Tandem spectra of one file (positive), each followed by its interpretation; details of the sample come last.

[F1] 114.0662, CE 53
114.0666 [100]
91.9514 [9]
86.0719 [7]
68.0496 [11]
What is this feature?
The ion is C4H8N3O+. Retention time: 626 s.

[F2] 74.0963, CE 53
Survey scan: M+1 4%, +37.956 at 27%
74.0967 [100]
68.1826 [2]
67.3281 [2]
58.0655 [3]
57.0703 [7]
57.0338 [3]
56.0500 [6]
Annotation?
Tentatively N-Butylamine, CCCCN (C4H11N, [M+H]+). Retention time: 622 s.

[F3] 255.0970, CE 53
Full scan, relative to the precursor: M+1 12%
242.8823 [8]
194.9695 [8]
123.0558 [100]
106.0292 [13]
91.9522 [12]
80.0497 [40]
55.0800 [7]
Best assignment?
Likely Nicotinamide riboside, NC(=O)c1ccc[n+](C2OC(CO)C(O)C2O)c1 (C11H15N2O5, [M]+). Retention time: 629 s.
Structure candidates for C11H15N2O5 [M]+, most likely first: 87% Nicotinamide riboside, NC(=O)c1ccc[n+](C2OC(CO)C(O)C2O)c1; 3% NC(=O)c1ccc[n+](C2(CO)OCC(O)C2O)c1; 10% something else
Annotated peaks: m/z 123.0558 C6H7N2O+ loss of C5H8O4; m/z 106.0292 C6H4NO+ loss of C5H11NO4; m/z 80.0497 C5H6N+ loss of C6H9NO5

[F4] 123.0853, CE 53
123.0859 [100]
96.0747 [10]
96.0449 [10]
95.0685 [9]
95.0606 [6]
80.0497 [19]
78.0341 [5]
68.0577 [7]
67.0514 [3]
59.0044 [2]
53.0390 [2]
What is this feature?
Precursor loses HCN to 96.0747. The spectrum may be mixed. Retention time: 626 s.

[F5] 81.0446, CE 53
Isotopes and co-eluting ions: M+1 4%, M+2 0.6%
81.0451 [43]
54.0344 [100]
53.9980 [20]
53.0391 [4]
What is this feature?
C4H5N2+; most likely C4H4N2 as [M+H]+. No structure assigned. Retention time: 622 s.
Structure candidates, most likely first: 18% Pyrimidine, c1cncnc1 as [M+H]+; 7% 1H-imidazol-5-ylmethanol, OCc1cnc[nH]1 as [M+H-H2O]+; 3% Pyrazine, c1cnccn1 as [M+H]+; 72% something else
Annotated peaks: m/z 81.0451 precursor; m/z 54.0344 C3H4N+ loss of HCN

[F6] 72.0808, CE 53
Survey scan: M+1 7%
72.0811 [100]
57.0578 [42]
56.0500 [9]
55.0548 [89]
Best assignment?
C4H10N+; most likely C4H9N as [M+H]+. No structure assigned. Retention time: 625 s.
Structure candidates, most likely first: 12% Pyrrolidine, C1CCNC1 as [M+H]+; 5% 1-amino-2-methylpropan-2-ol, CC(C)(O)CN as [M+H-H2O]+; 83% something else
Annotated peaks: m/z 72.0811 precursor; m/z 56.0500 C3H6N+ loss of CH4; m/z 55.0548 C4H7+ loss of NH3

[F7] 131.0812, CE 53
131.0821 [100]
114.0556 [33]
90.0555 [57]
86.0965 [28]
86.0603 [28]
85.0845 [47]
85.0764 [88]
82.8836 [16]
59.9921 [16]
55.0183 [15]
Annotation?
Precursor loses NH3 to 114.0556, CH3NO to 86.0603, CH2O2 to 85.0764. Retention time: 619 s.

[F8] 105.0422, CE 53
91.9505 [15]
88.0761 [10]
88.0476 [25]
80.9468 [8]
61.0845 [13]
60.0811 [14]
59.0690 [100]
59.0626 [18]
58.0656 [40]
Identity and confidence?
The ion is C4H6N2Na+. Another ion of the same compound would help confirm this. Some main peaks are unassigned, so the spectrum may be mixed. The spectrum may be mixed. Retention time: 629 s.

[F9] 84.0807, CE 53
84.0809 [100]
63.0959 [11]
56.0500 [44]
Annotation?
The ion is C5H10N+. This scan alone may not settle the call. The spectrum may be mixed. Retention time: 626 s.
Annotated peaks: m/z 84.0809 precursor; m/z 56.0500 C3H6N+ loss of C2H4

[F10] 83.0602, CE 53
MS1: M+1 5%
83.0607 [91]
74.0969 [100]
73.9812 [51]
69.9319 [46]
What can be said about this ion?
Best ion formula, uncertain: C4H7N2+. Some main peaks are unassigned, so the spectrum may be mixed. Retention time: 622 s.

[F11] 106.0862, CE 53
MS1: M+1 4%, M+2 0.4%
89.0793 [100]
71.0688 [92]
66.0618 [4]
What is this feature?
Best ion formula, uncertain: C4H12NO2+. Some main peaks are unassigned, so the spectrum may be mixed. Retention time: 625 s.

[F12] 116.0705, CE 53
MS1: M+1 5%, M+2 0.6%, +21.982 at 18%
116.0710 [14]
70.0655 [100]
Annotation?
Likely Proline, O=C(O)C1CCCN1 (C5H9NO2, [M+H]+). This scan alone may not settle the call. Retention time: 628 s.
Structure candidates for C5H9NO2 [M+H]+, most likely first: 75% Proline, O=C(O)C1CCCN1; 3% 2-(prop-1-enylamino)acetic acid, CC=CNCC(=O)O; 22% something else
Annotated peaks: m/z 116.0710 precursor; m/z 70.0655 C4H8N+ pyrrolinium (proline/pyrrolidine immonium)

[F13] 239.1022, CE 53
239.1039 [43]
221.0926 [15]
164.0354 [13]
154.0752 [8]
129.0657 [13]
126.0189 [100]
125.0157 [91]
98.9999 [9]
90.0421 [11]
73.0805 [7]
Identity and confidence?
The ion is C13H17ClNO+. What was isolated is the M+1 isotope of that ion. Retention time: 626 s.

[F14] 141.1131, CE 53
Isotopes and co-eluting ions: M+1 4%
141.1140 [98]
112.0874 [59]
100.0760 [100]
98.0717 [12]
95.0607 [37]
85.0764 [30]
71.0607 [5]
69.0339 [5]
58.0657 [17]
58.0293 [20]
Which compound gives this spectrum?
The ion is C6H13N4+. Retention time: 622 s.
Annotated peaks: m/z 141.1140 precursor; m/z 112.0874 C5H10N3+ loss of CH3N; m/z 98.0717 C4H8N3+ loss of C2H5N; m/z 95.0607 C5H7N2+ loss of CH6N2; m/z 85.0764 C4H9N2+ loss of C2H4N2; m/z 71.0607 C3H7N2+ loss of C3H6N2; m/z 58.0657 C3H8N+ loss of C3H5N3

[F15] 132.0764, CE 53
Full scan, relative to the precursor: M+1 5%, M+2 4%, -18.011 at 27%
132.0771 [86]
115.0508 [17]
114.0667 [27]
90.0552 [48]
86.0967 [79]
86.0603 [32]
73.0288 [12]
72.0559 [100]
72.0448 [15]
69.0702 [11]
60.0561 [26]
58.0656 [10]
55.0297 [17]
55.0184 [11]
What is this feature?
Likely 3-Guanidinopropionic acid, NC(N)=NCCC(=O)O (C4H9N3O2, [M+H]+). Retention time: 622 s.
Structure candidates for C4H9N3O2 [M+H]+, most likely first: 72% 3-Guanidinopropionic acid, NC(N)=NCCC(=O)O; 5% 3-(hydrazinylmethylideneamino)propanoic acid, NN=CNCCC(=O)O; 23% something else
Annotated peaks: m/z 132.0771 precursor; m/z 115.0508 C4H7N2O2+ loss of NH3; m/z 114.0667 C4H8N3O+ loss of H2O; m/z 90.0552 C3H8NO2+ loss of CH2N2; m/z 73.0288 C3H5O2+ loss of CH5N3; m/z 72.0448 C3H6NO+ loss of CH4N2O; m/z 58.0656 C3H8N+ loss of CH2N2O2; m/z 55.0297 C2H3N2+ loss of C2H7NO2; m/z 55.0184 C3H3O+ loss of CH7N3O

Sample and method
Source: Rattus norvegicus
Instrument: Thermo Q Exactive Orbitrap
Treatment: vehicle (saline)
Time: 3 weeks treatment
Material: serum
Health: control (group housed)
Run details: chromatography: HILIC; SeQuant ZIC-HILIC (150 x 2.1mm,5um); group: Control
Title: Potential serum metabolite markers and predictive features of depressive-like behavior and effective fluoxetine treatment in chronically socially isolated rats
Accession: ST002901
